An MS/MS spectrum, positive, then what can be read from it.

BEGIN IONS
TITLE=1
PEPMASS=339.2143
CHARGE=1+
339.215 999 C17H32NaO5+ precursor
321.278 80
265.105 50
235.131 61 C12H20NaO3+
223.094 42 C10H16NaO4+
209.079 301 C9H14NaO4+
193.083 49 C9H14NaO3+
179.068 39 C8H12NaO3+
151.148 47 C11H19+
137.096 54 C9H13O+
137.057 139 C6H10NaO2+
123.117 68 C9H15+
123.080 83
123.042 100 C5H8NaO2+
121.101 48 C9H13+
121.063 41 C6H10NaO+
109.101 106 C8H13+
95.086 67 C7H11+
END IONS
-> Ion formula probably C17H32NaO5+. tR 11.0 min.

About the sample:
Source given for the study: environmental samples
Acquired on: Q Exactive
Preparation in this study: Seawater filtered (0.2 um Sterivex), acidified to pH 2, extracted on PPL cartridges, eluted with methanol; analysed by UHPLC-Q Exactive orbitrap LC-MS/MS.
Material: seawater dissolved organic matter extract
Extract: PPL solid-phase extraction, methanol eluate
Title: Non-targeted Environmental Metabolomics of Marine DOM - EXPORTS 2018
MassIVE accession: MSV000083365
